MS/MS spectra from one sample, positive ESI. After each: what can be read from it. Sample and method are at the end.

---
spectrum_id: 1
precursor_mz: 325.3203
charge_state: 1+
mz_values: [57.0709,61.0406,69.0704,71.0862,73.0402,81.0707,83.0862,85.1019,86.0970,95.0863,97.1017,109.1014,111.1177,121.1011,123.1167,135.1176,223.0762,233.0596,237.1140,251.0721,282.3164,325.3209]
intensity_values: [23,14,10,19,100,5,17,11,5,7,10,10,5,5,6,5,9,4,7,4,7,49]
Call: Tentative composition C20H41N2O+. The call may need more than this one scan. Observed at 960 s. Energy setting: 30.
Ranked candidates for C20H40N2O [M+H]+: [(Z)-nonadec-9-enyl]urea, CCCCCCCCCC=CCCCCCCCCNC(N)=O 0.28; not listed 0.72
Peak formulas, by exact mass: 57.0709 C4H9+; 69.0704 C5H9+; 71.0862 C5H11+; 73.0402 C2H5N2O+; 81.0707 C6H9+; 83.0862 C6H11+; 85.1019 C6H13+; 86.0970 C5H12N+; 95.0863 C7H11+; 97.1017 C7H13+; 109.1014 C8H13+; 111.1177 C8H15+; 121.1011 C9H13+; 123.1167 C9H15+; 135.1176 C10H15+; 282.3164 C19H40N+ loss of HNCO; 325.3209 precursor

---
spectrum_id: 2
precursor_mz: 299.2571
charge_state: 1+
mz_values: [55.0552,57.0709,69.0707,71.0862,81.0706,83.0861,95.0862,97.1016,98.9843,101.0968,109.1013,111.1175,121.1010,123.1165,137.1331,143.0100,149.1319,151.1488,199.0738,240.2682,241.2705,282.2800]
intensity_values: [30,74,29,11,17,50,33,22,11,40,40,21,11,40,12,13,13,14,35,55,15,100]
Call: Likely formula C18H34O3 ([M+H]+, ion C18H35O3+). Observed at 965 s. Energy setting: 30.
Peak formulas, by exact mass: 55.0552 C4H7+; 57.0709 C4H9+; 69.0707 C5H9+; 71.0862 C5H11+; 81.0706 C6H9+; 83.0861 C6H11+; 95.0862 C7H11+; 97.1016 C7H13+; 101.0968 C6H13O+; 109.1013 C8H13+; 111.1175 C8H15+; 121.1010 C9H13+; 123.1165 C9H15+; 137.1331 C10H17+; 151.1488 C11H19+

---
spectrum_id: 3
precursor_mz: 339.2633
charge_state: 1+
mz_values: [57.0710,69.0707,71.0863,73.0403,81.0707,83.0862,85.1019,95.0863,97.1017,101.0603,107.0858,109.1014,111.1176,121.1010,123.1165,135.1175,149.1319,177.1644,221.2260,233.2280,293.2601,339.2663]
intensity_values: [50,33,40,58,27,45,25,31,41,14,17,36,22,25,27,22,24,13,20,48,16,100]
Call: Tentative composition C19H35N2O3+. Observed at 962 s. Energy setting: 30.
Peak formulas, by exact mass: 57.0710 C4H9+; 69.0707 C5H9+; 71.0863 C5H11+; 73.0403 C2H5N2O+; 81.0707 C6H9+; 83.0862 C6H11+; 85.1019 C6H13+; 95.0863 C7H11+; 97.1017 C7H13+; 101.0603 C5H9O2+; 107.0858 C8H11+; 109.1014 C8H13+; 111.1176 C8H15+; 121.1010 C9H13+; 123.1165 C9H15+; 135.1175 C10H15+; 177.1644 C13H21+; 233.2280 C17H29+; 293.2601 C18H33N2O+ loss of CH2O2; 339.2663 precursor

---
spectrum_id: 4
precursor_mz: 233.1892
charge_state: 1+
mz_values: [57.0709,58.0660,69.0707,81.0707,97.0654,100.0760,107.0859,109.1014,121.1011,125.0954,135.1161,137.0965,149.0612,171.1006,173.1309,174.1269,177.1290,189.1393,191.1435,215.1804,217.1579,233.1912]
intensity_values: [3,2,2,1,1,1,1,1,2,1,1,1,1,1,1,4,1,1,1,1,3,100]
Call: The ion is C16H25O+. Observed at 960 s. Energy setting: 30.
Ranked candidates for C16H24O [M+H]+: 1-(2,6,6-Trimethyl-2-cyclohexen-1-yl)-1,6-heptadien-3-one, C=CCCC(=O)C=CC1C(C)=CCCC1(C)C 0.36; 7-(2,6,6-trimethylcyclohex-2-en-1-yl)hepta-1,6-dien-3-one, C=CC(=O)CCC=CC1C(C)=CCCC1(C)C 0.08; 4-[(3R)-3,7-dimethylocta-1,6-dien-3-yl]cyclohex-3-en-1-one, C=CC(C)(CCC=C(C)C)C1=CCC(=O)CC1 0.04; not listed 0.52
Peak formulas, by exact mass: 57.0709 C4H9+; 69.0707 C5H9+; 81.0707 C6H9+; 97.0654 C6H9O+; 107.0859 C8H11+; 109.1014 C8H13+; 121.1011 C9H13+; 137.0965 C9H13O+ loss of C7H12; 177.1290 C12H17O+ loss of C4H8; 191.1435 C13H19O+ loss of C3H6; 215.1804 C16H23+ loss of H2O; 233.1912 precursor

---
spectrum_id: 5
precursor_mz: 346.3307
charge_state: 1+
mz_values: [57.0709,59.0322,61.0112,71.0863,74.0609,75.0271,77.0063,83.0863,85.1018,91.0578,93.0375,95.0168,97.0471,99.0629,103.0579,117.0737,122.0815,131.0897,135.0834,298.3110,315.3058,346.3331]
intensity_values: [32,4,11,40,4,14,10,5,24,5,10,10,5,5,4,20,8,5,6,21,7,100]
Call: Tentative composition C20H44NO3+. The call may need more than this one scan. Observed at 964 s. Energy setting: 30.
Peak formulas, by exact mass: 57.0709 C4H9+; 71.0863 C5H11+; 83.0863 C6H11+; 85.1018 C6H13+; 298.3110 C19H40NO+ loss of CH4O2; 346.3331 precursor

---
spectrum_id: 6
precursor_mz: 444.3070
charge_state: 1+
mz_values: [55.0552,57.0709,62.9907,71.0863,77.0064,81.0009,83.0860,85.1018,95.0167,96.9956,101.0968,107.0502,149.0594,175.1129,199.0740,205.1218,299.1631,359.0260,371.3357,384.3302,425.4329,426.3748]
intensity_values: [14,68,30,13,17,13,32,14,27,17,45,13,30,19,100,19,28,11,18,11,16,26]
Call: Likely formula C20H43O7P ([M+NH4]+, ion C20H47NO7P+). A better scan would help confirm this. Observed at 965 s. Energy setting: 30.
Peak formulas, by exact mass: 55.0552 C4H7+; 57.0709 C4H9+; 71.0863 C5H11+; 83.0860 C6H11+; 85.1018 C6H13+; 101.0968 C6H13O+; 107.0502 C7H7O+; 149.0594 C9H9O2+; 175.1129 C12H15O+; 199.0740 C6H16O5P+; 299.1631 C12H28O6P+

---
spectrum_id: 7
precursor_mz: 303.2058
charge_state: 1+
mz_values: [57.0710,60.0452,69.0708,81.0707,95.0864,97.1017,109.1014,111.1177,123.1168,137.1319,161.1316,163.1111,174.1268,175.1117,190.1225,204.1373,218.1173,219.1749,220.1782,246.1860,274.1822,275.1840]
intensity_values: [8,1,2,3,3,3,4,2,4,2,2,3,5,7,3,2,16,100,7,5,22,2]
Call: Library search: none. Tentative formulas, best first: C18H27N2O2+, score 0.38. Observed at 964 s. Energy setting: 30.

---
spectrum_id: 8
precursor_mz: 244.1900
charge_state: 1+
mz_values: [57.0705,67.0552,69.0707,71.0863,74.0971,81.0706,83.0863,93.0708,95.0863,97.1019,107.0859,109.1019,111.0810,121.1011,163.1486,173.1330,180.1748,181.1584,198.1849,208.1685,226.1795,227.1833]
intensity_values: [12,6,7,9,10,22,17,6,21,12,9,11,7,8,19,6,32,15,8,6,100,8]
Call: Likely formula C13H25NO3 ([M+H]+, ion C13H26NO3+). Observed at 967 s. Energy setting: 30.
Ranked candidates for C13H25NO3 [M+H]+: 13-amino-13-oxotridecanoic acid, NC(=O)CCCCCCCCCCCC(=O)O (in silico) 0.21; not listed 0.79
Peak formulas, by exact mass: 57.0705 C4H9+; 67.0552 C5H7+; 69.0707 C5H9+; 71.0863 C5H11+; 74.0971 C4H12N+; 81.0706 C6H9+; 83.0863 C6H11+; 93.0708 C7H9+; 95.0863 C7H11+; 97.1019 C7H13+; 107.0859 C8H11+; 109.1019 C8H13+; 111.0810 C7H11O+; 121.1011 C9H13+; 163.1486 C12H19+ loss of CH7NO3; 173.1330 C13H17+ loss of H9NO3; 180.1748 C12H22N+ loss of CH2O2 + H2O; 181.1584 C12H21O+ loss of CH5NO2

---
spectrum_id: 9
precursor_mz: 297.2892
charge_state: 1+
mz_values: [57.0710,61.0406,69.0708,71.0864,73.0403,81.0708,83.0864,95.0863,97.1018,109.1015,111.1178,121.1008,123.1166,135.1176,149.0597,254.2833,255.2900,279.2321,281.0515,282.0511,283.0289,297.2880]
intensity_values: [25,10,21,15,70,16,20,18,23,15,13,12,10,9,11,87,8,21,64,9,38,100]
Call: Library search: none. No formula scored well. Low-mass fragments fit 111.1178 C8H15+, 109.1015 C8H13+, 97.1018 C7H13+, 95.0863 C7H11+, 73.0403 C2H5N2O+. Observed at 962 s. Energy setting: 30.

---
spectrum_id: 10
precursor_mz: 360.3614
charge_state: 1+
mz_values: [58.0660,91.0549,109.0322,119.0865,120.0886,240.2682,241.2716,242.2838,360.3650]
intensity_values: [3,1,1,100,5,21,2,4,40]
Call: Tentatively (4-ethylphenyl)methyl-dimethyl-tetradecylazanium, CCCCCCCCCCCCCC[N+](C)(C)Cc1ccc(CC)cc1 or a related isomer (C25H46N, [M]+). Likely class: Benzene and substituted derivatives. Observed at 968 s. Energy setting: 30.
Ranked candidates for C25H46N [M]+: (4-ethylphenyl)methyl-dimethyl-tetradecylazanium, CCCCCCCCCCCCCC[N+](C)(C)Cc1ccc(CC)cc1 0.62; not listed 0.38
Peak formulas, by exact mass: 119.0865 C9H11+; 360.3650 precursor

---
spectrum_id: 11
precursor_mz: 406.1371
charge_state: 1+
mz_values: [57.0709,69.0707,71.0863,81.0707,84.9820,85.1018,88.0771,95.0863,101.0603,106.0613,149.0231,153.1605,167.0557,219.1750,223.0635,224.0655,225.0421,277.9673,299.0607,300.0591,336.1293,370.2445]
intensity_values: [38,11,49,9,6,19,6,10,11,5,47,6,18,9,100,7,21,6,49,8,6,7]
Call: Likely siloxane background ion. Observed at 961 s. Energy setting: 30.

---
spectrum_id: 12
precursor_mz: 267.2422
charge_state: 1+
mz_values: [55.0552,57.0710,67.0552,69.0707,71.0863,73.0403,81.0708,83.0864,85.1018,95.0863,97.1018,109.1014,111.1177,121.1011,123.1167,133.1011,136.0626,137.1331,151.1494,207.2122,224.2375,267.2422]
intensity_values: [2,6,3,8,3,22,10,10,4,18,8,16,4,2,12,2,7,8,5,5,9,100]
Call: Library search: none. Tentative formulas, best first: C16H31N2O+, score 0.61. Assuming C16H31N2O+: peaks explained: 224.2375 C15H30N+, 207.2122 C15H27+, 151.1494 C11H19+, 137.1331 C10H17+, 133.1011 C10H13+, 123.1167 C9H15+, 121.1011 C9H13+, 111.1177 C8H15+, 109.1014 C8H13+, 97.1018 C7H13+, 95.0863 C7H11+, 85.1018 C6H13+, 83.0864 C6H11+, 81.0708 C6H9+, 73.0403 C2H5N2O+, 71.0863 C5H11+, 69.0707 C5H9+, 67.0552 C5H7+, 57.0710 C4H9+, 55.0552 C4H7+. Losses from the precursor: HNCO to 224.2375. Observed at 968 s. Energy setting: 30.

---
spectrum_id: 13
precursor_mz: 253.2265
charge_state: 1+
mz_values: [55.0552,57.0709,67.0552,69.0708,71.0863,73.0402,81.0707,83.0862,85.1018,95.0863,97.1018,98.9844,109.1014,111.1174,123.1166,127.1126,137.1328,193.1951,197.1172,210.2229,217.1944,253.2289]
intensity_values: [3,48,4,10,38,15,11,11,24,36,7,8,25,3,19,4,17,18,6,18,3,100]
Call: Tentative composition C15H29N2O+. This ion alone may not settle the call. Observed at 964 s. Energy setting: 30.
Peak formulas, by exact mass: 55.0552 C4H7+; 57.0709 C4H9+; 67.0552 C5H7+; 69.0708 C5H9+; 71.0863 C5H11+; 73.0402 C2H5N2O+; 81.0707 C6H9+; 83.0862 C6H11+; 85.1018 C6H13+; 95.0863 C7H11+; 97.1018 C7H13+; 109.1014 C8H13+; 111.1174 C8H15+; 123.1166 C9H15+; 127.1126 C8H15O+; 137.1328 C10H17+; 193.1951 C14H25+ loss of CH4N2O; 210.2229 C14H28N+ loss of HNCO; 253.2289 precursor

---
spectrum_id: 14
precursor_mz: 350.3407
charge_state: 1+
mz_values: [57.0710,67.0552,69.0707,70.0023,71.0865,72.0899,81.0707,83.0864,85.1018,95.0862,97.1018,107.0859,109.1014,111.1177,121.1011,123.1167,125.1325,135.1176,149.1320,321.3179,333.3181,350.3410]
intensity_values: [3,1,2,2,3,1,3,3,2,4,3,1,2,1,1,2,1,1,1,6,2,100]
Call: The ion is C23H44NO+. Observed at 960 s. Energy setting: 30.
Peak formulas, by exact mass: 57.0710 C4H9+; 67.0552 C5H7+; 69.0707 C5H9+; 71.0865 C5H11+; 81.0707 C6H9+; 83.0864 C6H11+; 85.1018 C6H13+; 95.0862 C7H11+; 97.1018 C7H13+; 107.0859 C8H11+; 109.1014 C8H13+; 111.1177 C8H15+; 121.1011 C9H13+; 123.1167 C9H15+; 125.1325 C9H17+; 135.1176 C10H15+; 149.1320 C11H17+; 350.3410 precursor

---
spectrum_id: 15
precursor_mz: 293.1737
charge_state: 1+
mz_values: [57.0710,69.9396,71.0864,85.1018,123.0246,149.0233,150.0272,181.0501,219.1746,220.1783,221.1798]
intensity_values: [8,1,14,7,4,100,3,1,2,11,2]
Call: Tentatively 2-nonoxycarbonylbenzoic acid, CCCCCCCCCOC(=O)c1ccccc1C(=O)O or a related isomer (C17H24O4, [M+H]+). Observed at 961 s. Energy setting: 30.
Ranked candidates for C17H24O4 [M+H]+: monoisononyl phthalate, CC(C)CCCCCCOC(=O)c1ccccc1C(=O)O 0.18; 2-nonoxycarbonylbenzoic acid, CCCCCCCCCOC(=O)c1ccccc1C(=O)O 0.17; not listed 0.65
Peak formulas, by exact mass: 57.0710 C4H9+; 71.0864 C5H11+; 85.1018 C6H13+; 149.0233 C8H5O3+

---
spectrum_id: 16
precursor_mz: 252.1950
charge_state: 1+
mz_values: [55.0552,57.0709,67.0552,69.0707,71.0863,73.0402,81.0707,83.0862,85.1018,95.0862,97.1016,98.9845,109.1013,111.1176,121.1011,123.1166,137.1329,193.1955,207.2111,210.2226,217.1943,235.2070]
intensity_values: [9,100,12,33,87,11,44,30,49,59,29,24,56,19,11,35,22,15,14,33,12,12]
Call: Likely formula C15H22O2 ([M+NH4]+, ion C15H26NO2+). Observed at 969 s. Energy setting: 30.
Peak formulas, by exact mass: 55.0552 C4H7+; 57.0709 C4H9+; 67.0552 C5H7+; 69.0707 C5H9+; 71.0863 C5H11+; 81.0707 C6H9+; 83.0862 C6H11+; 85.1018 C6H13+; 95.0862 C7H11+; 97.1016 C7H13+; 109.1013 C8H13+; 111.1176 C8H15+; 121.1011 C9H13+; 123.1166 C9H15+; 137.1329 C10H17+; 193.1955 C14H25+ loss of CHNO2

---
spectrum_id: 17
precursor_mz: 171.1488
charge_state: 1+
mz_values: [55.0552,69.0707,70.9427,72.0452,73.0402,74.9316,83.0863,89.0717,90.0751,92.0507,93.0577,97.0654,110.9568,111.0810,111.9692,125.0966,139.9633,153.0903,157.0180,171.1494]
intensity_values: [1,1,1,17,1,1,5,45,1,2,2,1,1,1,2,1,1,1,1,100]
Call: [M+H]+ of C9H18N2O; best candidate, uncertain: 3-Cyclohexyl-1,1-dimethylurea, CN(C)C(=O)NC1CCCCC1. Observed at 969 s. Energy setting: 30.
Ranked candidates for C9H18N2O [M+H]+: 3-Cyclohexyl-1,1-dimethylurea, CN(C)C(=O)NC1CCCCC1 0.65; not listed 0.35
Peak formulas, by exact mass: 72.0452 C3H6NO+ loss of C6H13N; 83.0863 C6H11+ loss of C3H8N2O; 89.0717 C3H9N2O+ loss of C6H10; 92.0507 C6H6N+ loss of C3H13NO; 171.1494 precursor

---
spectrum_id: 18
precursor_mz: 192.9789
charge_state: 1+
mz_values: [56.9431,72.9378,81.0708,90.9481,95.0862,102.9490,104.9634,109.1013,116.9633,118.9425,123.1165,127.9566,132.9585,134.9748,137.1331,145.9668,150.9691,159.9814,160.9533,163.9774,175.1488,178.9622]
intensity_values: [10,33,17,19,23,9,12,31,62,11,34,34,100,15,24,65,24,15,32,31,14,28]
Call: Likely inorganic or metal-containing ion. Observed at 962 s. Energy setting: 30.

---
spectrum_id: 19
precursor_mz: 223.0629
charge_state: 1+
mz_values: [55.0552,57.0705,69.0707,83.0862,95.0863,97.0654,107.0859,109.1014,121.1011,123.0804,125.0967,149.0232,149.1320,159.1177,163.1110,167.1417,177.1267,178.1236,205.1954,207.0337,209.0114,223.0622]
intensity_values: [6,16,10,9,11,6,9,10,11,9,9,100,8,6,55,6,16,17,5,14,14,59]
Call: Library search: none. No formula scored well. Low-mass fragments fit 125.0967 C8H13O+, 107.0859 C8H11+, 97.0654 C6H9O+, 95.0863 C7H11+, 83.0862 C6H11+, 57.0705 C4H9+. Observed at 967 s. Energy setting: 30.

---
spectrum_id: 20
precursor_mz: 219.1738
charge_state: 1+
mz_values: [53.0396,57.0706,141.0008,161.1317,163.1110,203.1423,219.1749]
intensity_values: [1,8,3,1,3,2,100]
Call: The ion is C15H23O+. A better scan would help confirm this. Observed at 968 s. Energy setting: 30.

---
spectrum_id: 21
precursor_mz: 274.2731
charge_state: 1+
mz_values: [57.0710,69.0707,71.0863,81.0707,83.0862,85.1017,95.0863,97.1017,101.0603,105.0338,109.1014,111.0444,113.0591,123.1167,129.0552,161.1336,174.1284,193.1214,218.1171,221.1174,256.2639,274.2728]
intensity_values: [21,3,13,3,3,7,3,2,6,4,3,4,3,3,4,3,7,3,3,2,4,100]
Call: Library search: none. No formula scored well. Losses from the precursor: H2O to 256.2639. Low-mass fragments fit 85.1017 C6H13+. Observed at 964 s. Energy setting: 30.

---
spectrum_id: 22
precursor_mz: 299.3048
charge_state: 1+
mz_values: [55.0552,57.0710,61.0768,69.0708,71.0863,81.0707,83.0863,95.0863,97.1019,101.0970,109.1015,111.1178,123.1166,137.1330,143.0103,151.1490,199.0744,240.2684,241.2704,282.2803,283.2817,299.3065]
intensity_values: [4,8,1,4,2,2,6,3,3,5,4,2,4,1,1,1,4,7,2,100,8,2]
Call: Tentatively N-(2-aminoethyl)hexadecanamide, CCCCCCCCCCCCCCCC(=O)NCCN or a related isomer (C18H38N2O, [M+H]+). Observed at 966 s. Energy setting: 30.
Ranked candidates for C18H38N2O [M+H]+: N-(2-aminoethyl)hexadecanamide, CCCCCCCCCCCCCCCC(=O)NCCN 0.56; not listed 0.44
Peak formulas, by exact mass: 57.0710 C4H9+; 83.0863 C6H11+; 101.0970 C6H13O+; 109.1015 C8H13+; 123.1166 C9H15+; 282.2803 C18H36NO+ loss of NH3; 299.3065 precursor

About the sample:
Sample origin: Homo sapiens
MS platform: Agilent 6545 QTOF
Strain: MDA-MB-231
Genotype: control (empty vector)
Material: breast cancer cells
Extract: 80% methanol
Sample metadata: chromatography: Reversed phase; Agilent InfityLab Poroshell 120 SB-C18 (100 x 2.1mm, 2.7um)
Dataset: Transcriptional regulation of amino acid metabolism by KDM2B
